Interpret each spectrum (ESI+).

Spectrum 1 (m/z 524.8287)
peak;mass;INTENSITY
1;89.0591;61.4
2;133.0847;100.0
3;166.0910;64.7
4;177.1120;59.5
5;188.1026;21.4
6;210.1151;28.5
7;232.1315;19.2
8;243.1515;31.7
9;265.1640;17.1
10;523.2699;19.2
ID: Small ions: 89.0591 C4H9O2+. Often a marker: 89.0591 (polyethylene glycol unit); isomers are possible. Formula: undetermined. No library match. Retention time: 3.5 min.

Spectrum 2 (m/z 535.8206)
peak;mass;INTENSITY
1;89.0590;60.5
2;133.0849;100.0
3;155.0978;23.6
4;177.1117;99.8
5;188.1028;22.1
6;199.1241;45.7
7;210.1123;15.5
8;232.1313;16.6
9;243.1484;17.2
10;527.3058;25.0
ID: Small ions: 89.0590 C4H9O2+. Often a marker: 89.0590 (polyethylene glycol unit); isomers are possible. Formula: undetermined. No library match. Retention time: 3.5 min.

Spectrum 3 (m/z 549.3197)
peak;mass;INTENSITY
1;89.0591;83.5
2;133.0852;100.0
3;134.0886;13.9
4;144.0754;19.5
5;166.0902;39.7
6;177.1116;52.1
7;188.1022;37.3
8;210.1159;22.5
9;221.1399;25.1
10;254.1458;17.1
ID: Small ions: 144.0754 C5H10N3O2+, 89.0591 C4H9O2+. Often a marker: 89.0591 (polyethylene glycol unit); isomers are possible. Formula: undetermined. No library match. Retention time: 3.5 min.

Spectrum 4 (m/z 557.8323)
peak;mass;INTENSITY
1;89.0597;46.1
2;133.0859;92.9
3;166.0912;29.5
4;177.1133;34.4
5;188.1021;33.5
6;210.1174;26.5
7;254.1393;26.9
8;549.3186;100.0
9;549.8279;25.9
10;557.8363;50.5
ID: Small ions: 133.0859 C6H13O3+, 89.0597 C4H9O2+. Often a marker: 133.0859 (polyethylene glycol unit), 89.0597 (polyethylene glycol unit); isomers are possible. Formula: undetermined. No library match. Retention time: 3.6 min.

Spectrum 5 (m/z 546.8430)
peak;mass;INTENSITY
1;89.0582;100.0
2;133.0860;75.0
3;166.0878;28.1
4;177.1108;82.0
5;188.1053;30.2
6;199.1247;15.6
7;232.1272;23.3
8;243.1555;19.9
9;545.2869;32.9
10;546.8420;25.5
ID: Small ions: 133.0860 C6H13O3+. Often a marker: 133.0860 (polyethylene glycol unit); isomers are possible. Formula: undetermined. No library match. Retention time: 3.6 min.

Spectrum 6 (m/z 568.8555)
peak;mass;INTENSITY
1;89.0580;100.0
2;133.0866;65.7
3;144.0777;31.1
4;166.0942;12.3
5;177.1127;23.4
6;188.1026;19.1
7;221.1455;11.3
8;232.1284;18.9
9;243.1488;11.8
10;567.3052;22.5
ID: Small ions: 133.0866 C6H13O3+. Often a marker: 133.0866 (polyethylene glycol unit); isomers are possible. Formula: undetermined. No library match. Retention time: 3.6 min.

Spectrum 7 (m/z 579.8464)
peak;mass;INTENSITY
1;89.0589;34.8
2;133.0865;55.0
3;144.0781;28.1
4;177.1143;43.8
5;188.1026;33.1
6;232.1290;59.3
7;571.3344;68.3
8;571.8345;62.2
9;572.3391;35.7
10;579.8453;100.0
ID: Small ions: 133.0865 C6H13O3+, 89.0589 C4H9O2+. Often a marker: 133.0865 (polyethylene glycol unit), 89.0589 (polyethylene glycol unit); isomers are possible. Formula: undetermined. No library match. Retention time: 3.6 min.

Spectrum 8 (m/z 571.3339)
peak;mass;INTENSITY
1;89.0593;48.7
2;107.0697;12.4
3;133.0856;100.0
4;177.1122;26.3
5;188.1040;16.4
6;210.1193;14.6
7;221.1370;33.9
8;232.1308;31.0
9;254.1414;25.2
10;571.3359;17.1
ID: Small ions: 107.0697 C4H11O3+, 89.0593 C4H9O2+. Often a marker: 89.0593 (polyethylene glycol unit); isomers are possible. Formula: undetermined. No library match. Retention time: 3.6 min.

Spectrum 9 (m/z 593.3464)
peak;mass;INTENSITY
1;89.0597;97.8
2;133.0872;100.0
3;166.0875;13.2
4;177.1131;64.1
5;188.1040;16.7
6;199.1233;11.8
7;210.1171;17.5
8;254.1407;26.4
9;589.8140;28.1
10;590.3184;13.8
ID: Small ions: 89.0597 C4H9O2+. Often a marker: 89.0597 (polyethylene glycol unit); isomers are possible. Formula: undetermined. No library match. Retention time: 3.6 min.

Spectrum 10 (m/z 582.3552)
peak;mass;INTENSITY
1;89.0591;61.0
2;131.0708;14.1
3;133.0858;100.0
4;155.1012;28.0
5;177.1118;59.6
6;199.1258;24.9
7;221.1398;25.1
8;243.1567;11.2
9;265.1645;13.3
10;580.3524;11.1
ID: Small ions: 131.0708 C6H11O3+, 89.0591 C4H9O2+. Often a marker: 89.0591 (polyethylene glycol unit); isomers are possible. Formula: undetermined. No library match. Retention time: 3.6 min.

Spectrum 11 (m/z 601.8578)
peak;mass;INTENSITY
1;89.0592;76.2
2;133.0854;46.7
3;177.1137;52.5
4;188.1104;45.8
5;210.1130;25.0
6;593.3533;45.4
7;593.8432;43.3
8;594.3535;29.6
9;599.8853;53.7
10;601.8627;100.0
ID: Small ions: 89.0592 C4H9O2+. Often a marker: 89.0592 (polyethylene glycol unit); isomers are possible. Formula: undetermined. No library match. Retention time: 3.6 min.

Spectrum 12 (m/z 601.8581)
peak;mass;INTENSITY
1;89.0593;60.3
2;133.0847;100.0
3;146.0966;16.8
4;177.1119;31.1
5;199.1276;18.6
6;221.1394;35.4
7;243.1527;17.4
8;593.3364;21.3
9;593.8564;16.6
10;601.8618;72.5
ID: Small ions: 146.0966 C10H12N+, 89.0593 C4H9O2+. Often a marker: 89.0593 (polyethylene glycol unit); isomers are possible. Formula: undetermined. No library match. Retention time: 3.6 min.

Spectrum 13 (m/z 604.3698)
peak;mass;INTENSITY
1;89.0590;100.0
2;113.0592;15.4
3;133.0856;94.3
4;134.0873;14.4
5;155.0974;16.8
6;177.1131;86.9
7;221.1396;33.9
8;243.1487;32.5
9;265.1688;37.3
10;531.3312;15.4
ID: Tentative composition C30H54NO11+. Retention time: 3.7 min.

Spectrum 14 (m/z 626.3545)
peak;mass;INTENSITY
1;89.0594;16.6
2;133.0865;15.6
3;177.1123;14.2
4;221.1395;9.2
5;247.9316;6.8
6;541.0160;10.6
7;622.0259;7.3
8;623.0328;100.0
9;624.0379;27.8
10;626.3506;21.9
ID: Tentative composition C30H53NNaO11+. This ion alone may not settle the call. Much of the strong signal is not assigned to this ion. Retention time: 3.7 min.

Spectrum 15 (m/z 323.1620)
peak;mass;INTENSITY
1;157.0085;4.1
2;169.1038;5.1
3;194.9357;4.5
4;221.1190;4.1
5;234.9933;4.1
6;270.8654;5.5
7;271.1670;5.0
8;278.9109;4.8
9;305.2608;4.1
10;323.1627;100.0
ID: The ion is C19H24NaO3+. This ion alone may not settle the call. Retention time: 3.7 min.

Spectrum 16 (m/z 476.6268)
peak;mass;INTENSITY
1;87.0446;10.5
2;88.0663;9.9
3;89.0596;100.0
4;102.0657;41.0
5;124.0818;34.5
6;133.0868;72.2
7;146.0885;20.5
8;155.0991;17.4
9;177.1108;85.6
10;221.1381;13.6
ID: Small ions: 102.0657 C3H8N3O+, 89.0596 C4H9O2+, 87.0446 C4H7O2+. Often a marker: 89.0596 (polyethylene glycol unit); isomers are possible. Formula: undetermined. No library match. Retention time: 3.8 min.

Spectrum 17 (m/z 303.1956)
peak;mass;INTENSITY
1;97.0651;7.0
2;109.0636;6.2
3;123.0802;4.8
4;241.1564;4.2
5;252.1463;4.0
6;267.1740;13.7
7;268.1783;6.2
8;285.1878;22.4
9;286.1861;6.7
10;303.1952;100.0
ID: The ion is C19H27O3+. This scan alone may not settle the call. Retention time: 3.8 min.

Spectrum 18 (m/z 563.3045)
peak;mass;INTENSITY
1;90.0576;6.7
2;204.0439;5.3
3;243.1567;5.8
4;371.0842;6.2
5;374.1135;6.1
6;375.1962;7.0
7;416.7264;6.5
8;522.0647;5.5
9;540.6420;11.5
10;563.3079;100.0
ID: Tentative composition C27H47O12+. This scan alone may not settle the call. Retention time: 3.9 min.

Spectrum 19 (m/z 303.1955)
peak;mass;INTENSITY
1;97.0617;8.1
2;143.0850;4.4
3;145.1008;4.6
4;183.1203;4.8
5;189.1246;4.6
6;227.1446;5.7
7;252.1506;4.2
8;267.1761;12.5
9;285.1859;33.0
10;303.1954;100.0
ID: The ion is C19H27O3+. This scan alone may not settle the call. Retention time: 3.9 min.
Possible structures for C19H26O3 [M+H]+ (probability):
- formestane, CC12CCC3C(CCC4=C(O)C(=O)CCC43C)C1CCC2=O 0.09
- 4-Androsten-11beta-ol-3,17-dione, CC12CC(O)C3C(CCC4=CC(=O)CCC43C)C1CCC2=O 0.08
- CCC12CC(O)C3C4CCC(=O)C=C4CCC3C1CCC2=O 0.04
- 7-Keto-dehydroepiandrosterone, CC12CCC3C(C(=O)C=C4CC(O)CCC43C)C1CCC2=O 0.04
- not listed 0.75
Assigned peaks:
- m/z 143.0850 C11H11+
- m/z 145.1008 C11H13+
- m/z 252.1506 C18H20O+•
- m/z 285.1859 C19H25O2+ loss of H2O
- m/z 303.1954 C19H27O3+ precursor

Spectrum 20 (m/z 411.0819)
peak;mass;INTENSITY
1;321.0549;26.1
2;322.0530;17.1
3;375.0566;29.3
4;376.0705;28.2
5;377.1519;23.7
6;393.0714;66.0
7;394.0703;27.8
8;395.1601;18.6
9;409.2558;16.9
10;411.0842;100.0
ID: Tentative composition C20H15N2O8+. This scan alone may not settle the call. Retention time: 3.9 min.

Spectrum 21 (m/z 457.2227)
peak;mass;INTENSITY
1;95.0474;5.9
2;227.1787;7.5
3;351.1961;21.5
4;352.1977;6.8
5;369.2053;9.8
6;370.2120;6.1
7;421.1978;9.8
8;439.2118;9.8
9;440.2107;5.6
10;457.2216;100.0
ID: Tentative composition C26H33O7+. Retention time: 3.9 min.
Assigned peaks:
- m/z 227.1787 C17H23+
- m/z 351.1961 C23H27O3+
- m/z 369.2053 C23H29O4+ loss of C3H4O3
- m/z 370.2120 C23H30O4+•
- m/z 421.1978 C26H29O5+ loss of 2 H2O
- m/z 439.2118 C26H31O6+ loss of H2O
- m/z 457.2216 C26H33O7+ precursor

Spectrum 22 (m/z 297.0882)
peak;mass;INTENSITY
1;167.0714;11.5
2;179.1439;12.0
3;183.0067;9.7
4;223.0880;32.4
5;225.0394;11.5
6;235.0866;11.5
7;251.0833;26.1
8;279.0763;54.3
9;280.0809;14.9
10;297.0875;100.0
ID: The ion is C16H13N2O4+. This scan alone may not settle the call. Retention time: 3.9 min.

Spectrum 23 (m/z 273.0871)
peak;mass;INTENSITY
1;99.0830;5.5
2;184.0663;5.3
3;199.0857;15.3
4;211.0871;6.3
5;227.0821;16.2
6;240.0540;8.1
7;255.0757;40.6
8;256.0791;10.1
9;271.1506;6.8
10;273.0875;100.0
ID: C14H13N2O4+; most likely C14H12N2O4 as [M+H]+. No structure assigned. Retention time: 3.9 min.
Assigned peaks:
- m/z 199.0857 C12H11N2O+ loss of C2H2O3
- m/z 211.0871 C13H11N2O+ loss of CH2O3
- m/z 227.0821 C13H11N2O2+ loss of CH2O2
- m/z 240.0540 C13H8N2O3+•
- m/z 255.0757 C14H11N2O3+ loss of H2O
- m/z 273.0875 C14H13N2O4+ precursor

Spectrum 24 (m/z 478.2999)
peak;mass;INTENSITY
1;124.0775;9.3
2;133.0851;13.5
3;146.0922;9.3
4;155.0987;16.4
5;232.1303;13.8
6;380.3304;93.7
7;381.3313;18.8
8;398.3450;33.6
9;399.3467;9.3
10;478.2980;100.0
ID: Tentative composition C27H44NO4S+. This scan alone may not settle the call. Retention time: 4.0 min.
Assigned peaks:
- m/z 380.3304 C27H42N+ loss of H2O4S
- m/z 478.2980 C27H44NO4S+ precursor

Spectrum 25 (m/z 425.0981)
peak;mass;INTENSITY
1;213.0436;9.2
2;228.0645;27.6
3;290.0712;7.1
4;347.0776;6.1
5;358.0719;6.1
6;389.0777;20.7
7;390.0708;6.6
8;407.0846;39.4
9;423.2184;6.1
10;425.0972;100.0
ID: Precursor loses 2 H2O to 389.0777. Candidate ion formulas, none certain: C19H19F2N2O5S+ 0.21. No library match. Retention time: 4.0 min.

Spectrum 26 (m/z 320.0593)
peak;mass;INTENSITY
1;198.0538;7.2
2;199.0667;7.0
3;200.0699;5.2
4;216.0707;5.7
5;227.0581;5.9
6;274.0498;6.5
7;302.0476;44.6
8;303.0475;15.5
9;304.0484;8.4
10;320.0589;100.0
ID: Precursor loses H2O to 302.0476. Formula: undetermined. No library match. Retention time: 4.0 min.

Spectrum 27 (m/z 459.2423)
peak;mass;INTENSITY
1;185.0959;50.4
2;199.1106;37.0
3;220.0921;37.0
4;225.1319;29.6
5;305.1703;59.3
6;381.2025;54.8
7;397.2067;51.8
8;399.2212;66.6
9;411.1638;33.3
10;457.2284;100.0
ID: Precursor loses C2H4O2 to 399.2212. Formula: undetermined. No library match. Retention time: 4.0 min.

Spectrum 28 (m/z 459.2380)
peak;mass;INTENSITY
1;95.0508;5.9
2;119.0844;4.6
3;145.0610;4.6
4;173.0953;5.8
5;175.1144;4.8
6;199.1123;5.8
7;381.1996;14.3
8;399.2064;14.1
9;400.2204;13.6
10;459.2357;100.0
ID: Tentative composition C26H35O7+. This scan alone may not settle the call. Retention time: 4.1 min.

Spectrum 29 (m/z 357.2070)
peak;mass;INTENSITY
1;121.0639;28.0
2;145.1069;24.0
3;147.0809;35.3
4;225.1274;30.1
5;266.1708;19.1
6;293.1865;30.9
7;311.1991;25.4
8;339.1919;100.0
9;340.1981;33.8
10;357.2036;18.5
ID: The ion is C22H29O4+. This scan alone may not settle the call. Retention time: 4.1 min.

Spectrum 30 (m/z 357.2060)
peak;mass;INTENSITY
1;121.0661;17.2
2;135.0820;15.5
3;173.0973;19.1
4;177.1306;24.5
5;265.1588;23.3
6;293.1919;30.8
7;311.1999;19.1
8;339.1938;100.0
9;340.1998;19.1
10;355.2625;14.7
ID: C22H29O4+; most likely C22H28O4 as [M+H]+. No structure assigned. This scan alone may not settle the call. Retention time: 4.1 min.
Possible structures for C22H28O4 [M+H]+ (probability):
- CC1CC2C3CCC4=CC(=O)C=CC4(C)C34OC4CC2(C)C1C(=O)CO 0.34
- CC1CCC2C(C)(C)CCCC2(C)C12C=C1C=C(O)C(=O)C(C=O)=C1O2 0.06
- not listed 0.60
Assigned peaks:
- m/z 265.1588 C19H21O+ loss of C3H8O3
- m/z 311.1999 C21H27O2+ loss of CH2O2
- m/z 339.1938 C22H27O3+ loss of H2O

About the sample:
Species: Homo sapiens
Acquired on: maXis
Study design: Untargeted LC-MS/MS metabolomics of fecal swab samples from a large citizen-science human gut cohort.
Clinical group: unhealthy (not otherwise specified)
Material: feces
Extract: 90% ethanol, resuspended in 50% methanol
Title: AmericanGut3K dataset
